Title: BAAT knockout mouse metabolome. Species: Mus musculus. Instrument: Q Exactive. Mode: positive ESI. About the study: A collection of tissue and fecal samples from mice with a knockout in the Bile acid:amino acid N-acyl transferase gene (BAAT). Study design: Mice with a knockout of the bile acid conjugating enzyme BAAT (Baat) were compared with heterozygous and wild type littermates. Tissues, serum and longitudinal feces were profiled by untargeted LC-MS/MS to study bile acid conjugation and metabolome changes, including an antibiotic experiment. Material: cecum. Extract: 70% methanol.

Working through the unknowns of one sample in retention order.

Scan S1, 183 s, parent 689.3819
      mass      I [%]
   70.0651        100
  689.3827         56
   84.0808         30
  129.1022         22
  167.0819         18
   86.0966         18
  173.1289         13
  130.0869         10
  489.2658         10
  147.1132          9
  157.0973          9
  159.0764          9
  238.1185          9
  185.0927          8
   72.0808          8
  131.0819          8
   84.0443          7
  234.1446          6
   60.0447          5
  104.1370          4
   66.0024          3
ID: Small ions: 159.0764 C6H11N2O3+, 157.0973 C7H13N2O2+, 129.1022 C6H13N2O+, 86.0966 C5H12N+, 84.0808 C5H10N+, 84.0443 C4H6NO+, 72.0808 C4H10N+, 70.0651 C4H8N+, 60.0447 C2H6NO+.

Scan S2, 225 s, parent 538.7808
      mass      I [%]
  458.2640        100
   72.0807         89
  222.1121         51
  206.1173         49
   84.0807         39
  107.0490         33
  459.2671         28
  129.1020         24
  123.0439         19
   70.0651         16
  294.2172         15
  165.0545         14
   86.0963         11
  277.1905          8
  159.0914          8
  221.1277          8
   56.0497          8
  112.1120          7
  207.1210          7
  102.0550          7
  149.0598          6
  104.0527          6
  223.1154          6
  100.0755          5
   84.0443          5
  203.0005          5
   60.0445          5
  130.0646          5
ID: Small ions: 159.0914 C10H11N2+, 129.1020 C6H13N2O+, 123.0439 C7H7O2+, 112.1120 C7H14N+, 107.0490 C7H7O+, 102.0550 C4H8NO2+, 100.0755 C5H10NO+, 86.0963 C5H12N+, 84.0807 C5H10N+, 72.0807 C4H10N+, 70.0651 C4H8N+, 56.0497 C3H6N+.

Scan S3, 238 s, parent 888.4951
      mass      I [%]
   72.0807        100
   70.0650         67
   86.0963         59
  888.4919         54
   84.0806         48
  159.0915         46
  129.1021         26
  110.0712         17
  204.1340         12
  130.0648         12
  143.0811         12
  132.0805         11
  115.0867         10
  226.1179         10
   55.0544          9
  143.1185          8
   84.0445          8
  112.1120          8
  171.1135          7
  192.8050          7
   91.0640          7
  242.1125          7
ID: Small ions: 159.0915 C10H11N2+, 143.1185 C7H15N2O+, 143.0811 C6H11N2O2+, 132.0805 C9H10N+, 130.0648 C9H8N+, 129.1021 C6H13N2O+, 115.0867 C5H11N2O+, 112.1120 C7H14N+, 110.0712 C5H8N3+, 86.0963 C5H12N+, 84.0806 C5H10N+, 84.0445 C4H6NO+, 72.0807 C4H10N+, 70.0650 C4H8N+, 55.0544 C4H7+.

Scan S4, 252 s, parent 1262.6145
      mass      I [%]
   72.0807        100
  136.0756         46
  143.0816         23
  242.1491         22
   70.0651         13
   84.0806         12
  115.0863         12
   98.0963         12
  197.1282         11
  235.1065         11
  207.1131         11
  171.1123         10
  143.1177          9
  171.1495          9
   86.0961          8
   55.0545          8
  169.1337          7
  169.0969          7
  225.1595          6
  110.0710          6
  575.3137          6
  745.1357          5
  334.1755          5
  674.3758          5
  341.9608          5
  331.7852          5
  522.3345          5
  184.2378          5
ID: Small ions: 171.1495 C9H19N2O+, 169.1337 C9H17N2O+, 169.0969 C8H13N2O2+, 143.1177 C7H15N2O+, 143.0816 C6H11N2O2+, 136.0756 C8H10NO+, 115.0863 C5H11N2O+, 110.0710 C5H8N3+, 98.0963 C6H12N+, 86.0961 C5H12N+, 84.0806 C5H10N+, 72.0807 C4H10N+, 70.0651 C4H8N+, 55.0545 C4H7+.

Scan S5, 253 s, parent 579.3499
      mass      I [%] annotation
   70.0651        100   C4H8N+
  181.0969         46 C9H13N2O2+
   72.0807         37  C4H10N+
  280.1649         14 C14H22N3O3+
  462.2703         13 C23H36N5O5+
  397.2445          9 C19H33N4O5+
  183.1127          9 C9H15N2O2+
   86.0963          8  C5H12N+
  363.2025          8 C18H27N4O4+
  112.0390          5 C5H6NO2+
  219.1124          4
   55.0544          4
   56.0497          3
  155.1176          3
  136.0758          3
  129.1022          3
  346.1748          3
  153.1021          3
   84.0806          2
  120.0807          2
   84.0442          2
  264.1343          2
  282.1816          2
  191.1179          2
  217.1550          2
  318.1819          2
  417.2510          1
  118.0861          1
ID: Ion formula probably C28H47N6O7+.

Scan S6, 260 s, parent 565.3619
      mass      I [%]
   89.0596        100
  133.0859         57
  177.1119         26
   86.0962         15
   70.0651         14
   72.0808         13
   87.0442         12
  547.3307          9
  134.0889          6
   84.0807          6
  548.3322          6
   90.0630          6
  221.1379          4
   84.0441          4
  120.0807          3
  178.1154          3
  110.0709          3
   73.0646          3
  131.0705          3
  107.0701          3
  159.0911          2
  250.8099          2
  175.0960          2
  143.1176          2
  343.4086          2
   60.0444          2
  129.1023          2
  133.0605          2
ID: Likely dodecaethylene glycol, OCCOCCOCCOCCOCCOCCOCCOCCOCCOCCOCCOCCO (C24H50O13, [M+NH4]+). Likely class: Organooxygen compounds. The selected precursor is its M+1 isotope peak.

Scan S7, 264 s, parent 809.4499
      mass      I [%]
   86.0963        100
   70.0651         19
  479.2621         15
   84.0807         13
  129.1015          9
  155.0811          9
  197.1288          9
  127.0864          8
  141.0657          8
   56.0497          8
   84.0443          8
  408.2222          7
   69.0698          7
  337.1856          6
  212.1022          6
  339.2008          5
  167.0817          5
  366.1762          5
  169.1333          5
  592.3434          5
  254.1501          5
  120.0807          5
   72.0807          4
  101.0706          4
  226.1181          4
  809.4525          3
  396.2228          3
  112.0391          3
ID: Small ions: 169.1333 C9H17N2O+, 167.0817 C8H11N2O2+, 141.0657 C6H9N2O2+, 127.0864 C6H11N2O+, 86.0963 C5H12N+, 84.0807 C5H10N+, 84.0443 C4H6NO+, 70.0651 C4H8N+, 69.0698 C5H9+, 56.0497 C3H6N+.

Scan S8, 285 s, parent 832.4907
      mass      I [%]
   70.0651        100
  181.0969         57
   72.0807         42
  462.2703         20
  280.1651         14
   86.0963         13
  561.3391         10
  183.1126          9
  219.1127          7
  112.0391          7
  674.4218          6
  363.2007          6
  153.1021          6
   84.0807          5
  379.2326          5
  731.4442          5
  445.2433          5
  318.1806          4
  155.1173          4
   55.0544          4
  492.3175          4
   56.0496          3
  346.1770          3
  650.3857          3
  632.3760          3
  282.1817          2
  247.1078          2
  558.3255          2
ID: Small ions: 153.1021 C8H13N2O+, 112.0391 C5H6NO2+, 86.0963 C5H12N+, 84.0807 C5H10N+, 72.0807 C4H10N+, 70.0651 C4H8N+.

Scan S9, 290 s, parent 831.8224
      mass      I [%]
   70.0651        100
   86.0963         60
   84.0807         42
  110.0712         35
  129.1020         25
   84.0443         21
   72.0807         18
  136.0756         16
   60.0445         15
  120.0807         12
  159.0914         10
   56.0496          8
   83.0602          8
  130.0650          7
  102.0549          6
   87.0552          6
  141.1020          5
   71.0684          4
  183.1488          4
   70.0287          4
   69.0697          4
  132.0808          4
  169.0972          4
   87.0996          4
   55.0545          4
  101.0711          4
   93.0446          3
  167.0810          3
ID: Small ions: 159.0914 C10H11N2+, 136.0756 C8H10NO+, 130.0650 C9H8N+, 129.1020 C6H13N2O+, 120.0807 C8H10N+, 110.0712 C5H8N3+, 102.0549 C4H8NO2+, 87.0552 C3H7N2O+, 86.0963 C5H12N+, 84.0807 C5H10N+, 84.0443 C4H6NO+, 83.0602 C4H7N2+, 72.0807 C4H10N+, 70.0651 C4H8N+, 60.0445 C2H6NO+, 56.0496 C3H6N+.

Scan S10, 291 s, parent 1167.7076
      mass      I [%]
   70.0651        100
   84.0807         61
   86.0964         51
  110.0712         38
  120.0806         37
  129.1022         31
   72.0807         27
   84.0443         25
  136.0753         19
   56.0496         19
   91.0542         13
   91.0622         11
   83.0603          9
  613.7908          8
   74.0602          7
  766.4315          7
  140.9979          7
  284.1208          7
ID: Small ions: 136.0753 C8H10NO+, 129.1022 C6H13N2O+, 120.0806 C8H10N+, 110.0712 C5H8N3+, 91.0542 C7H7+, 86.0964 C5H12N+, 84.0807 C5H10N+, 84.0443 C4H6NO+, 83.0603 C4H7N2+, 74.0602 C3H8NO+, 72.0807 C4H10N+, 70.0651 C4H8N+, 56.0496 C3H6N+.

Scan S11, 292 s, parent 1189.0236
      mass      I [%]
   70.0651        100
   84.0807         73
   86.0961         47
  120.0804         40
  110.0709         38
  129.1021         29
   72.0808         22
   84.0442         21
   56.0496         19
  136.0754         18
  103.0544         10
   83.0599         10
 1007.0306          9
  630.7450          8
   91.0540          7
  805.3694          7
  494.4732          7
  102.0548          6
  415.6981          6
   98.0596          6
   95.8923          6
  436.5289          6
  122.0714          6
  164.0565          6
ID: Small ions: 164.0565 C6H6N5O+, 136.0754 C8H10NO+, 129.1021 C6H13N2O+, 120.0804 C8H10N+, 110.0709 C5H8N3+, 103.0544 C8H7+, 102.0548 C4H8NO2+, 91.0540 C7H7+, 86.0961 C5H12N+, 84.0807 C5H10N+, 84.0442 C4H6NO+, 83.0599 C4H7N2+, 72.0808 C4H10N+, 70.0651 C4H8N+, 56.0496 C3H6N+.

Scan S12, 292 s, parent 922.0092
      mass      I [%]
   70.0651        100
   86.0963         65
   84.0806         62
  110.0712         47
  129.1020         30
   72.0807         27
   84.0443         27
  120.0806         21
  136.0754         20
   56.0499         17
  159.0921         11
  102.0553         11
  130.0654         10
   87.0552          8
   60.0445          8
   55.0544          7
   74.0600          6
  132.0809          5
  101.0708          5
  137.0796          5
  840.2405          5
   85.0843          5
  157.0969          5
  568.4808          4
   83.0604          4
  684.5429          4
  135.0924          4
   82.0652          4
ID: Small ions: 159.0921 C10H11N2+, 136.0754 C8H10NO+, 132.0809 C9H10N+, 130.0654 C9H8N+, 129.1020 C6H13N2O+, 120.0806 C8H10N+, 110.0712 C5H8N3+, 102.0553 C4H8NO2+, 87.0552 C3H7N2O+, 86.0963 C5H12N+, 84.0806 C5H10N+, 84.0443 C4H6NO+, 74.0600 C3H8NO+, 72.0807 C4H10N+, 70.0651 C4H8N+, 60.0445 C2H6NO+, 56.0499 C3H6N+, 55.0544 C4H7+.

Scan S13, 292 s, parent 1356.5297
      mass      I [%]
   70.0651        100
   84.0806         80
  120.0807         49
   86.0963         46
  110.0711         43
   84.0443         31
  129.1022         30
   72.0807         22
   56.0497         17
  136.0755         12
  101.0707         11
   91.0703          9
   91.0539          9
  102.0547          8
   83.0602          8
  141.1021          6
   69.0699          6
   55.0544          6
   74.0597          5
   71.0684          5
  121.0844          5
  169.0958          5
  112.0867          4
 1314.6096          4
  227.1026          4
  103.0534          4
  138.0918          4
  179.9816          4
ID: Small ions: 141.1021 C7H13N2O+, 136.0755 C8H10NO+, 129.1022 C6H13N2O+, 120.0807 C8H10N+, 110.0711 C5H8N3+, 102.0547 C4H8NO2+, 101.0707 C4H9N2O+, 91.0539 C7H7+, 86.0963 C5H12N+, 84.0806 C5H10N+, 84.0443 C4H6NO+, 83.0602 C4H7N2+, 74.0597 C3H8NO+, 72.0807 C4H10N+, 70.0651 C4H8N+, 69.0699 C5H9+, 56.0497 C3H6N+, 55.0544 C4H7+.

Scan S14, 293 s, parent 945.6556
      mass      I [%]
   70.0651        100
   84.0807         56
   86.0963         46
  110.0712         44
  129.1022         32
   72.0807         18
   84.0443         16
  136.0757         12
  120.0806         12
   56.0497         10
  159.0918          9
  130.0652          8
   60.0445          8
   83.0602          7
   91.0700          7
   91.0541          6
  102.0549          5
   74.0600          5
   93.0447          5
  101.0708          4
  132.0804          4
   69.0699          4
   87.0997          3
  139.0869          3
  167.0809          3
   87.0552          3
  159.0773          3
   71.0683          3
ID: Small ions: 159.0918 C10H11N2+, 136.0757 C8H10NO+, 130.0652 C9H8N+, 129.1022 C6H13N2O+, 120.0806 C8H10N+, 110.0712 C5H8N3+, 102.0549 C4H8NO2+, 93.0447 C5H5N2+, 91.0541 C7H7+, 86.0963 C5H12N+, 84.0807 C5H10N+, 84.0443 C4H6NO+, 83.0602 C4H7N2+, 74.0600 C3H8NO+, 72.0807 C4H10N+, 70.0651 C4H8N+, 60.0445 C2H6NO+, 56.0497 C3H6N+.

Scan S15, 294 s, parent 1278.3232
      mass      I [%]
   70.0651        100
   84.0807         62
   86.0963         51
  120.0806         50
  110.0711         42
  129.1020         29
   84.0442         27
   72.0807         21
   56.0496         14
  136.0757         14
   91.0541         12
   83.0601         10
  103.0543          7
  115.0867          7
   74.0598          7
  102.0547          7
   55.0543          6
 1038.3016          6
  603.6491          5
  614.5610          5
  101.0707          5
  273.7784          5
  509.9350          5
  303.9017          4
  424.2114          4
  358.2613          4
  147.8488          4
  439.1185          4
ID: Small ions: 136.0757 C8H10NO+, 129.1020 C6H13N2O+, 120.0806 C8H10N+, 115.0867 C5H11N2O+, 110.0711 C5H8N3+, 103.0543 C8H7+, 102.0547 C4H8NO2+, 91.0541 C7H7+, 86.0963 C5H12N+, 84.0807 C5H10N+, 84.0442 C4H6NO+, 83.0601 C4H7N2+, 74.0598 C3H8NO+, 72.0807 C4H10N+, 70.0651 C4H8N+, 56.0496 C3H6N+, 55.0543 C4H7+.
